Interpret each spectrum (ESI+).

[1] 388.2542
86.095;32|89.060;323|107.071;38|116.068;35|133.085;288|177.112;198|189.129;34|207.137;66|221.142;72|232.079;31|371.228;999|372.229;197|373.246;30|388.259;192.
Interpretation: Likely Octaethylene glycol, OCCOCCOCCOCCOCCOCCOCCOCCO (C16H34O9, [M+NH4]+). Likely class: Organooxygen compounds. (p = 0.87). Retention time: 2.3 min.
Candidates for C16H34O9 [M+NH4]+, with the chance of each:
Octaethylene glycol, OCCOCCOCCOCCOCCOCCOCCOCCO 0.87
not listed 0.13
Peak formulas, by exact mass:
89.060 C4H9O2+ (*CCOCCO)
133.085 C6H13O3+ (*CCOCCOCCO)
177.112 C8H17O4+ (*CCOCCOCCOCCO)
207.137 C13H19O2+ loss of C3H19NO7
371.228 C16H35O9+ loss of NH3

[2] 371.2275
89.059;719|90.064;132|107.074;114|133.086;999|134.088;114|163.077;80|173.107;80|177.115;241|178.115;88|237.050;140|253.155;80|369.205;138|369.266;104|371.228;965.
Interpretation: Ion formula probably C16H35O9+. (p = 0.84). Retention time: 2.3 min.
Peak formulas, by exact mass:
89.059 C4H9O2+
133.086 C6H13O3+
371.228 C16H35O9+ (precursor)

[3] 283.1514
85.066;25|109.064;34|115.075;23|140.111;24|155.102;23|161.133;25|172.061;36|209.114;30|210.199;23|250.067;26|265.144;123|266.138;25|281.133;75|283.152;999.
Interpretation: Small ions: 115.075 C6H11O2+. Retention time: 2.3 min.

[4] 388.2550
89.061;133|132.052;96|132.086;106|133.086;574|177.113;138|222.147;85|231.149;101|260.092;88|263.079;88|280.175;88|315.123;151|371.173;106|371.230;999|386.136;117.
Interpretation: Ion formula probably C16H38NO9+. A better scan would help confirm this. Retention time: 2.3 min.

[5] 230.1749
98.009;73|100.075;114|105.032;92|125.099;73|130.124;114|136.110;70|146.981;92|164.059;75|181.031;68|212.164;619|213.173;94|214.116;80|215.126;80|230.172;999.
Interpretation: Mass differences fit H2O to 212.164. Tentative formulas, best first: C12H24NO3+, score 0.92. If right, neutral C12H23NO3, [M+H]+. Under C12H24NO3+: fragments: 212.164 C12H22NO2+, 100.075 C5H10NO+. Retention time: 2.3 min.

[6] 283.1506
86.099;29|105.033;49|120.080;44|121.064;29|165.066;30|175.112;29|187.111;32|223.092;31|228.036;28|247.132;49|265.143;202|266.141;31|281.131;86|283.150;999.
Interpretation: Small ions: 120.080 C8H10N+. Retention time: 2.4 min.

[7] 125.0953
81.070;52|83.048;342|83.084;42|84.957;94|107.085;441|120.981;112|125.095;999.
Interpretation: C8H13O+; most likely C8H12O as [M+H]+. No structure assigned. (p = 0.86). Retention time: 2.4 min.
Candidates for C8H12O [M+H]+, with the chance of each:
3,6-dimethylcyclohex-3-en-1-one, CC1=CCC(C)C(=O)C1 0.12
6-Methyl-3,5-heptadien-2-one, CC(=O)C=CC=C(C)C 0.12
4,6-dimethylcyclohex-3-en-1-one, CC1=CCC(=O)C(C)C1 0.05
3,5,5-trimethyl-2-cyclopenten-1-one, CC1=CC(=O)C(C)(C)C1 0.03
not listed 0.68
Peak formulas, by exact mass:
81.070 C6H9+ loss of C2H4O
83.048 C5H7O+ loss of C3H6
83.084 C6H11+ loss of C2H2O
107.085 C8H11+ loss of H2O
125.095 C8H13O+ (precursor)

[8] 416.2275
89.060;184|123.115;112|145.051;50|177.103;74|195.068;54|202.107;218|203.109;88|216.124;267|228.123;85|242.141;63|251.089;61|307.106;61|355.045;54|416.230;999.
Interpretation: Composition C20H34NO8+; not identified further. A better scan would help confirm this. Retention time: 2.4 min.

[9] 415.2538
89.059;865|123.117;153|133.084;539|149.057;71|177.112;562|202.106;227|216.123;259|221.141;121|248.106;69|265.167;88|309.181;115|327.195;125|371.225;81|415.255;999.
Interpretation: Likely Nonaethylene glycol, OCCOCCOCCOCCOCCOCCOCCOCCOCCO (C18H38O10, [M+H]+). Likely class: Organooxygen compounds. (p = 0.83). Retention time: 2.4 min.
Candidates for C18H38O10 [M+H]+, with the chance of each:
Nonaethylene glycol, OCCOCCOCCOCCOCCOCCOCCOCCOCCO 0.83
OCCOCCOCCOCC(COCCO)COCCOCCOCCO 0.05
OCCOCCOCCOCCOCCOCC(O)CCC(CO)(CO)CO 0.03
not listed 0.09
Peak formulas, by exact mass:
89.059 C4H9O2+ (*CCOCCO)
123.117 C9H15+
177.112 C8H17O4+ (*CCOCCOCCOCCO)
371.225 C16H35O9+ loss of C2H4O
415.255 C18H39O10+ (precursor)

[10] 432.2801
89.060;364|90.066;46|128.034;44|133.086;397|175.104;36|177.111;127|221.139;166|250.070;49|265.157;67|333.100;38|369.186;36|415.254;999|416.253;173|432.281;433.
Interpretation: Tentatively Nonaethylene glycol, OCCOCCOCCOCCOCCOCCOCCOCCOCCO (C18H38O10, [M+NH4]+). Another ion of the same compound would help confirm this. (p = 0.56). Retention time: 2.4 min.
Peak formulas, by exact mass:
89.060 C4H9O2+
133.086 C6H13O3+
221.139 C13H19NO2+•
415.254 C18H39O10+ loss of NH3
432.281 C18H42NO10+ (precursor)

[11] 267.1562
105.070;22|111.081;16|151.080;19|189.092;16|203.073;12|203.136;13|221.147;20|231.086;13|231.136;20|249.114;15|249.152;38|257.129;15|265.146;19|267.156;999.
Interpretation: Ion formula probably C13H24NaO4+. A better scan would help confirm this. Retention time: 2.4 min.

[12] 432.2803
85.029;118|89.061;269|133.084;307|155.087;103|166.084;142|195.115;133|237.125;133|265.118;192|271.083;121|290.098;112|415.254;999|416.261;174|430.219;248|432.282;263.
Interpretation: Ion formula probably C18H42NO10+. Another ion of the same compound would help confirm this. Retention time: 2.5 min.

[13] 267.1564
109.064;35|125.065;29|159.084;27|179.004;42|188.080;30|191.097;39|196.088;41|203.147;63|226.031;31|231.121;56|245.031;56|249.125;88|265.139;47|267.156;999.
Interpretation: Composition C13H24NaO4+; not identified further. A better scan would help confirm this. Retention time: 2.5 min.

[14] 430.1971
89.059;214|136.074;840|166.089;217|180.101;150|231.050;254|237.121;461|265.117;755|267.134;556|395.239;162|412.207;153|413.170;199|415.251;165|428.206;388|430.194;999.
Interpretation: Ion formula probably C22H28N3O6+. (p = 0.80). Retention time: 2.5 min.
Peak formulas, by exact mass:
180.101 C10H14NO2+
265.117 C13H17N2O4+ loss of C9H11NO2
267.134 C13H19N2O4+ loss of C9H9NO2
413.170 C22H25N2O6+ loss of NH3
430.194 C22H28N3O6+ (precursor)

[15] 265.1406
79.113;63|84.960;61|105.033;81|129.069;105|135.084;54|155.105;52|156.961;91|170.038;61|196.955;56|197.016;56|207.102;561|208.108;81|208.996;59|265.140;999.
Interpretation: Ion formula probably C13H22NaO4+. Retention time: 2.5 min.

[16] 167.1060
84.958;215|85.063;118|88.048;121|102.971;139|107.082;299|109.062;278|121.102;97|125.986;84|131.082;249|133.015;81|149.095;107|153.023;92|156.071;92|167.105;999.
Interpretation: C10H15O2+; most likely C10H14O2 as [M+H]+. No structure assigned. Retention time: 2.5 min.

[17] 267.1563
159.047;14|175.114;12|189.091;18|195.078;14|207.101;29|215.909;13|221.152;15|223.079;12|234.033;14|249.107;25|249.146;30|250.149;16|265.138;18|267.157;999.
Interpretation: Composition C13H24NaO4+; not identified further. A better scan would help confirm this. Retention time: 2.5 min.

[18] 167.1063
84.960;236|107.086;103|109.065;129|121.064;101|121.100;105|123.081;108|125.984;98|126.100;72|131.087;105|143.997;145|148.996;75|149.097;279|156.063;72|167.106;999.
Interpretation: C10H15O2+; most likely C10H14O2 as [M+H]+. No structure assigned. Retention time: 2.5 min.

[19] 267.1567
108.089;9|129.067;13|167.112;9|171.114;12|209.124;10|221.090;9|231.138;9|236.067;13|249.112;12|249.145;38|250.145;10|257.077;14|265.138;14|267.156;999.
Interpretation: Ion formula probably C13H24NaO4+. Retention time: 2.5 min.

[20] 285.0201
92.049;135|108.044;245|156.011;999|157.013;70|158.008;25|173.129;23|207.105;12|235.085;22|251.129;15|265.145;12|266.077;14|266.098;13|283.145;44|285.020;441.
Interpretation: Likely Sulfachloropyridazine, Nc1ccc(S(=O)(=O)Nc2ccc(Cl)nn2)cc1 (C10H9ClN4O2S, [M+H]+). Likely class: Benzene and substituted derivatives. (p = 0.90). Retention time: 2.5 min.
Candidates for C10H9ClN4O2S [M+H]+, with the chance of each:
Sulfachloropyridazine, Nc1ccc(S(=O)(=O)Nc2ccc(Cl)nn2)cc1 0.90
Sulfaclozine, Nc1ccc(S(=O)(=O)Nc2cncc(Cl)n2)cc1 0.04
not listed 0.06
Peak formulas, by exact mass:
92.049 C6H6N+ (*c1ccc(N)cc1)
108.044 C6H6NO+ loss of C4H4ClN3OS
156.011 C6H6NO2S+ (*S(=O)(=O)c1ccc(N)cc1)
285.020 C10H10ClN4O2S+ (precursor)

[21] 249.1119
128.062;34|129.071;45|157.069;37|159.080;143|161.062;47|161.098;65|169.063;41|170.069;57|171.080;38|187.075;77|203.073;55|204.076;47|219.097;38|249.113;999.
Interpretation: Composition C14H17O4+; not identified further. Retention time: 2.6 min.

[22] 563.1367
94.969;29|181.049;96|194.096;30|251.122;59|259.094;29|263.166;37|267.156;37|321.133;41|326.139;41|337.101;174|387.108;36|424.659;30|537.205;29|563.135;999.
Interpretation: Ion formula probably C24H28NaO14+. A better scan would help confirm this. Retention time: 2.6 min.

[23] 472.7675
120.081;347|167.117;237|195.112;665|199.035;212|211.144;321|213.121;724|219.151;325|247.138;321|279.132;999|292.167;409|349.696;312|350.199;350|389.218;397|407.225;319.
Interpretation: Small ions: 120.081 C8H10N+. Retention time: 2.6 min.

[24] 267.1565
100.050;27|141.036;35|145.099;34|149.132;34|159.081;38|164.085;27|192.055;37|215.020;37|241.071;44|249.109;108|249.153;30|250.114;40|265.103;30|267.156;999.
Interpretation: Ion formula probably C13H24NaO4+. A better scan would help confirm this. Retention time: 2.7 min.

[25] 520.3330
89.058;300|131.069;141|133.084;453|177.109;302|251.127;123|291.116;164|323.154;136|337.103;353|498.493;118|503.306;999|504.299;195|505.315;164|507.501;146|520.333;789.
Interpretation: Ion formula probably C22H50NO12+. A better scan would help confirm this. Retention time: 2.7 min.

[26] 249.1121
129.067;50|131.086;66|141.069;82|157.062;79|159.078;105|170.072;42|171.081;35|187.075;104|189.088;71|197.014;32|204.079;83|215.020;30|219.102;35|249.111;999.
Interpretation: Composition C14H17O4+; not identified further. Retention time: 2.7 min.

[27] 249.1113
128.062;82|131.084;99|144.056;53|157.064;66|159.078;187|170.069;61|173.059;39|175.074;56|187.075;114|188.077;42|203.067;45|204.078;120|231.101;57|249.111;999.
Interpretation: Ion formula probably C14H17O4+. Retention time: 2.7 min.

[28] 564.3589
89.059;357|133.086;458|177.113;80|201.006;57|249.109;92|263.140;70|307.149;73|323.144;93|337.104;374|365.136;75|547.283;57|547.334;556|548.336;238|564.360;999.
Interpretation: Likely dodecaethylene glycol, OCCOCCOCCOCCOCCOCCOCCOCCOCCOCCOCCOCCO (C24H50O13, [M+NH4]+). Likely class: Organooxygen compounds. (p = 0.71). Retention time: 2.7 min.
Candidates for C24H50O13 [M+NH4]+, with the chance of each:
dodecaethylene glycol, OCCOCCOCCOCCOCCOCCOCCOCCOCCOCCOCCOCCO 0.71
not listed 0.29
Peak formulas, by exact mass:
89.059 C4H9O2+ (*CCOCCO)
133.086 C6H13O3+ (*CCOCCOCCO)
177.113 C8H17O4+ (*CCOCCOCCOCCO)
547.334 C24H51O13+ loss of NH3
564.360 C24H54NO13+ (precursor)

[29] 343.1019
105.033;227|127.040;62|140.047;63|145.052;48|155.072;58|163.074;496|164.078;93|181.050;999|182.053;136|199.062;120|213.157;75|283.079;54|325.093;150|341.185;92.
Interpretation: Ion formula probably C15H19O9+. A better scan would help confirm this. (p = 0.81). Retention time: 2.7 min.
Peak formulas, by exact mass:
105.033 C7H5O+
181.050 C9H9O4+ loss of C6H10O5
325.093 C15H17O8+ loss of H2O

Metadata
Species: Homo sapiens
MS platform: maXis
Material: feces
Study: Danone fermentation study
Accession: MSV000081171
